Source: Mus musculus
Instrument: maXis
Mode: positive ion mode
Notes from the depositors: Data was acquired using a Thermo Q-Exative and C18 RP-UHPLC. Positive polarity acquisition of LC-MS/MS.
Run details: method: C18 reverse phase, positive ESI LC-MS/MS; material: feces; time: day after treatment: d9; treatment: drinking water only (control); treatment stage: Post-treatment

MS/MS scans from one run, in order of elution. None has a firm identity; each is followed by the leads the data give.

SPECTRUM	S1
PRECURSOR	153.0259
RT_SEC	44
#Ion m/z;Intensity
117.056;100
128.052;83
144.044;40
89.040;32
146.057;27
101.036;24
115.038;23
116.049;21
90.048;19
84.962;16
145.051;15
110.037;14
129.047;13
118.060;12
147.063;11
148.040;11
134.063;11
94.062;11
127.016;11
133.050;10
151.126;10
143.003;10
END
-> Fragments with one fitting formula: 89.040 C7H5+. No formula scored well. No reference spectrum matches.

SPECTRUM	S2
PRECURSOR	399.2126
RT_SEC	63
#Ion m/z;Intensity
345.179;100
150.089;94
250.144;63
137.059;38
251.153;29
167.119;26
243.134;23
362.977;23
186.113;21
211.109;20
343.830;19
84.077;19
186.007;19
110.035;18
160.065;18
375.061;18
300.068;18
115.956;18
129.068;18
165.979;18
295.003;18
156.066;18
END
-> Mass differences fit 3 H2O to 345.179. No formula scored well. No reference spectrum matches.

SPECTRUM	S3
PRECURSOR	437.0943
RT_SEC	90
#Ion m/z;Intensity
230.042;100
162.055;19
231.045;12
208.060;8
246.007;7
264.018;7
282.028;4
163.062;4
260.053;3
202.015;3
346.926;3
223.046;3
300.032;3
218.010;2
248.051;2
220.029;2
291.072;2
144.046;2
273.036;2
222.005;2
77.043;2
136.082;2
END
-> Best ion formula, uncertain: C20H18N2NaO8+. Estimated probability 0.87.
Peaks: 162.055 C9H8NO2+ | 230.042 C10H9NNaO4+

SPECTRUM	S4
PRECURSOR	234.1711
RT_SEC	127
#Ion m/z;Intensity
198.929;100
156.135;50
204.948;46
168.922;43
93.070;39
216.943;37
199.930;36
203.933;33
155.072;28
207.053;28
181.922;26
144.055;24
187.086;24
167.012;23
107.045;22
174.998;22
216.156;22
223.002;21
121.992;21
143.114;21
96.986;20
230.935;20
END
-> No formula scored well. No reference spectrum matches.

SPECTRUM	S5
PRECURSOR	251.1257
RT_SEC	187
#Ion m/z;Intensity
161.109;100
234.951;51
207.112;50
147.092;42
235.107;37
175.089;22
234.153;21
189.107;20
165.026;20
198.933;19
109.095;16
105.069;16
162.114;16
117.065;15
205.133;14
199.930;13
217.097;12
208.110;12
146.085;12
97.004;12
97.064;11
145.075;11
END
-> Mass differences fit C6H10O4 to 105.069. Fragments with one fitting formula: 117.065 C4H9N2O2+. No formula scored well. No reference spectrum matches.

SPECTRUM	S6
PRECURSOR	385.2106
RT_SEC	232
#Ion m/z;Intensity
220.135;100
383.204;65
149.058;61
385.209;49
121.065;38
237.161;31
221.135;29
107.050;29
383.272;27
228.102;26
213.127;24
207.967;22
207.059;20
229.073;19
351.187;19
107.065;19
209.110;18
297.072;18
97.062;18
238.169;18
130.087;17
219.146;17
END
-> Best ion formula, uncertain: C22H29N2O4+. A better scan would help confirm this. Some main peaks are unassigned, so the spectrum may be mixed.

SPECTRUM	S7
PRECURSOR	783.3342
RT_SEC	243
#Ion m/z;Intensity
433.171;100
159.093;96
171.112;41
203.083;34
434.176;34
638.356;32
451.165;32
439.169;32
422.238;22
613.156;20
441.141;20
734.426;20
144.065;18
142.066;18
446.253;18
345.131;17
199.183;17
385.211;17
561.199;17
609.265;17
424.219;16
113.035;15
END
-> Fragments with one fitting formula: 142.066 C10H8N+. No formula scored well. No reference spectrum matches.

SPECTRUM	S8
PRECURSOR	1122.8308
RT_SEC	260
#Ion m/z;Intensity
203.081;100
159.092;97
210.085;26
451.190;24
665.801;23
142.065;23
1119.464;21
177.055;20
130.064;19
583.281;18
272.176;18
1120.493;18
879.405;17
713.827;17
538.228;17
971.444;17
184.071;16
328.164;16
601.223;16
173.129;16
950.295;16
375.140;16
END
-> No formula scored well. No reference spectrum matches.
